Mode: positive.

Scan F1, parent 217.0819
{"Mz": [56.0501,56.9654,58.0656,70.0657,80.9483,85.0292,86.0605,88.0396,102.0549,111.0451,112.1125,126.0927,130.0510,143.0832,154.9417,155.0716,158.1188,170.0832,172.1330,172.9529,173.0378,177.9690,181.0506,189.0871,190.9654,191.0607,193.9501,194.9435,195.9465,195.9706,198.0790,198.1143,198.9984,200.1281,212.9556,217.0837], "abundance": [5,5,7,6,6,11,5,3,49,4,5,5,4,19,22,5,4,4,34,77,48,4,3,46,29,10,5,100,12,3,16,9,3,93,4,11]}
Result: Mass differences fit CO to 189.0871. Tentative composition C8H13N2O5+. This ion alone may not settle the call. Much of the strong signal is not assigned to this ion. Retention time: 0.6 min.

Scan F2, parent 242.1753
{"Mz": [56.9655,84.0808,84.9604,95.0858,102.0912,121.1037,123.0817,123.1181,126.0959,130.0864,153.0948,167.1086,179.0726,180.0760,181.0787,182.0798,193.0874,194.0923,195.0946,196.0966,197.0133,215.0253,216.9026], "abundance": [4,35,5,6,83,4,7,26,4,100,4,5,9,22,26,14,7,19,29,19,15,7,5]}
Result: Low-mass fragments fit 130.0864 C6H12NO2+, 95.0858 C7H11+, 84.0808 C5H10N+. Often a marker: 84.0808 (lysine or pipecolate immonium); isomers are possible. Tentative formulas, best first: C13H24NO3+ (33% of fragment height). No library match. Retention time: 2.4 min.

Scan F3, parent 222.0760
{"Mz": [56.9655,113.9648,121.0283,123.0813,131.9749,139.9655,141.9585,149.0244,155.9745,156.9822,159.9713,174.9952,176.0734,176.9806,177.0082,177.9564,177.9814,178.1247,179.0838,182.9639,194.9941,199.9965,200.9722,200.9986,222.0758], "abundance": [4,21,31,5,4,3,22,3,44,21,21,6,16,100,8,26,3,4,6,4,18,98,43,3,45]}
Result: Tentative composition C11H12NO4+. This ion alone may not settle the call. Much of the strong signal is not assigned to this ion. Retention time: 2.5 min.

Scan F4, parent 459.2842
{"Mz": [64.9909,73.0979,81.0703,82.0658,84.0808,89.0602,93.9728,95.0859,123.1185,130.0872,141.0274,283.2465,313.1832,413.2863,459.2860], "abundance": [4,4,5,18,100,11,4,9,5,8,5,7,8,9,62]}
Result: Low-mass fragments fit 89.0602 C4H9O2+, 84.0808 C5H10N+, 82.0658 C5H8N+. Often a marker: 84.0808 (lysine or pipecolate immonium); isomers are possible. No confident formula. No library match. Retention time: 3.3 min.

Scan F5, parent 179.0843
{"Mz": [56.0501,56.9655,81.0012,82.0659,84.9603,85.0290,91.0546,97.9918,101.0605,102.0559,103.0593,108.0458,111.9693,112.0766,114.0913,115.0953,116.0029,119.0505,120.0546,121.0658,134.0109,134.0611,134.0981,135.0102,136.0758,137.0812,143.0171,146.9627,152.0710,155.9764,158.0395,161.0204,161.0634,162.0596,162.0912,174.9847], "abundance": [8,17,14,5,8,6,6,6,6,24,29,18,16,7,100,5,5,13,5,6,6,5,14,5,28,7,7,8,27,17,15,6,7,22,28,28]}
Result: Low-mass fragments fit 101.0605 C5H9O2+, 91.0546 C7H7+, 56.0501 C3H6N+. Tentative formulas, best first: C6H15N2O2S+ (19% of fragment height). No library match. Retention time: 0.5 min.

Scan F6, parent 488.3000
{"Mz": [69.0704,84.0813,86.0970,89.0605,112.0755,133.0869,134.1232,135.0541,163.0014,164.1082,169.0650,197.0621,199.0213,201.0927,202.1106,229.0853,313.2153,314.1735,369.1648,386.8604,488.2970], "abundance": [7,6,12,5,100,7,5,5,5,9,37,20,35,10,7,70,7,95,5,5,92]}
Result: Tentatively glycocholic acid, CC(CCC(=O)NCC(=O)O)C1CCC2C3C(O)CC4CC(O)CCC4(C)C3CC(O)C12C or a related isomer (C26H43NO6, [M+Na]+). Class: Steroids and steroid derivatives. This scan alone may not settle the call. Retention time: 3.9 min.

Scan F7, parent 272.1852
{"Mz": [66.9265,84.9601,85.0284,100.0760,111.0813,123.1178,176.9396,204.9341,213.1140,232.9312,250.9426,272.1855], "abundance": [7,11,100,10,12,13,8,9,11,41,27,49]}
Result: Ion formula C14H26NO4+; adduct and structure open. This scan alone may not settle the call. Retention time: 2.3 min.

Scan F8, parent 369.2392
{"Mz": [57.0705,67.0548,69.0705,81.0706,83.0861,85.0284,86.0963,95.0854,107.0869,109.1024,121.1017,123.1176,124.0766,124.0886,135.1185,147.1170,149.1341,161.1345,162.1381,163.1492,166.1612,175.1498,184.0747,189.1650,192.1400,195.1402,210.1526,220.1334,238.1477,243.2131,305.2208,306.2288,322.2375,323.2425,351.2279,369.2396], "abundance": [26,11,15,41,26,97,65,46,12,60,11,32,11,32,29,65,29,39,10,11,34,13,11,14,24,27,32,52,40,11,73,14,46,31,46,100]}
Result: Mass differences fit H2O to 351.2279, C8H13NO5 to 166.1612. Low-mass fragments fit 147.1170 C11H15+, 86.0963 C5H12N+, 85.0284 C4H5O2+. Tentative formulas, best first: C19H33N2O5+ (65% of fragment height). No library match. Retention time: 4.4 min.

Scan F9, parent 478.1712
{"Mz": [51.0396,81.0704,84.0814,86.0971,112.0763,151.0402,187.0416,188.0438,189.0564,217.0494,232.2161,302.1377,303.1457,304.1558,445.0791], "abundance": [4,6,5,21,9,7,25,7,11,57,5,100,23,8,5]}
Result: Mass differences fit C6H8O6 to 302.1377. Low-mass fragments fit 112.0763 C6H10NO+, 86.0971 C5H12N+, 81.0704 C6H9+. Often a marker: 86.0971 (leucine or isoleucine immonium); isomers are possible. No confident formula. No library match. Retention time: 3.2 min.

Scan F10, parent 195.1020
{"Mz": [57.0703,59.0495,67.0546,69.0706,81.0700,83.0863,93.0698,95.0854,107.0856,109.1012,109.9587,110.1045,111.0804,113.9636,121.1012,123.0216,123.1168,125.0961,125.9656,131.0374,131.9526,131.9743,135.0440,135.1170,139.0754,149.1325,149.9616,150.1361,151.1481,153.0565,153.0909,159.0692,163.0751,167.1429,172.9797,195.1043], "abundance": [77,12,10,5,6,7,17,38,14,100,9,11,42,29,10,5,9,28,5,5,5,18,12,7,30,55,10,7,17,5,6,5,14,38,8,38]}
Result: Mass differences fit CH4O to 163.0751, C3H2O3 to 109.1012. Tentative composition C11H15O3+. The call may need more than this one scan. Retention time: 4.4 min.

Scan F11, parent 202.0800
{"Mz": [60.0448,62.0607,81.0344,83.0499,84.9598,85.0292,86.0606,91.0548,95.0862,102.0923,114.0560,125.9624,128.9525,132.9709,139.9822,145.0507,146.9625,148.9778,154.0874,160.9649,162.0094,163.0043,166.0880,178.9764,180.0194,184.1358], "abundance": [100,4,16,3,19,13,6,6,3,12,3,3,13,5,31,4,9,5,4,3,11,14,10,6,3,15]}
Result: Low-mass fragments fit 60.0448 C2H6NO+. No confident formula. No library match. Retention time: 1.5 min.

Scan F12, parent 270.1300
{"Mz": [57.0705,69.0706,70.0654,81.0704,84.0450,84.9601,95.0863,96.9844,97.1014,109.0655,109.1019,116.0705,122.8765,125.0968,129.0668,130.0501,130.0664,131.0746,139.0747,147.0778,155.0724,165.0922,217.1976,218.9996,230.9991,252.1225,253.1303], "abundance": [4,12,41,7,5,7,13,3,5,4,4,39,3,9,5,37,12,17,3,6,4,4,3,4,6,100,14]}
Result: Low-mass fragments fit 130.0501 C5H8NO3+, 116.0705 C5H10NO2+, 70.0654 C4H8N+. Often a marker: 70.0654 (proline immonium); isomers are possible. No confident formula. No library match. Retention time: 2.6 min.

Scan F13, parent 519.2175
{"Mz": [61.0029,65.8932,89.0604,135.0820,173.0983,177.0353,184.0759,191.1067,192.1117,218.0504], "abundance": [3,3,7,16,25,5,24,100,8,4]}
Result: Tentative composition C26H40KO6S+. This ion alone may not settle the call. Retention time: 3.5 min.

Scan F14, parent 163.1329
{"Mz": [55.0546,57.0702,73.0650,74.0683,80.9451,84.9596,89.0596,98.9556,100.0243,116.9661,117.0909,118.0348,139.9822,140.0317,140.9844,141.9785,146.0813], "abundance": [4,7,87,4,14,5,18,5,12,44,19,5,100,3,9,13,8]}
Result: Mass differences fit C2H6O to 117.0909. Ion formula C8H19O3+; adduct and structure open. Much of the strong signal is not assigned to this ion. Retention time: 2.3 min.

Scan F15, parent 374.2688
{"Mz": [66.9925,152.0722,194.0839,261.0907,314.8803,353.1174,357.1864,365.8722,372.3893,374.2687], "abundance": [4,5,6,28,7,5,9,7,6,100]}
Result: Tentative composition C23H36NO3+. Retention time: 2.7 min.

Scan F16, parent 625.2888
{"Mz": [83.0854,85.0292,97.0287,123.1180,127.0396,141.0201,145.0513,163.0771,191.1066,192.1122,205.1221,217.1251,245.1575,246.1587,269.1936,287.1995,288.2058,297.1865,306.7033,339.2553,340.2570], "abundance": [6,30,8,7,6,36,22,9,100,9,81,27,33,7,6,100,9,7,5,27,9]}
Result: Low-mass fragments fit 127.0396 C6H7O3+, 97.0287 C5H5O2+, 85.0292 C4H5O2+. No confident formula. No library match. Retention time: 4.6 min.

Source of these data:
Species: Homo sapiens
Mass spectrometer: Q Exactive
Preparation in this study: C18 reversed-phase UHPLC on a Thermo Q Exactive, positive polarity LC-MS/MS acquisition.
Method: C18 RP-UHPLC, positive mode, Q Exactive
Material: blood plasma
Title: ONR HumanStudy
Keywords: Sleep
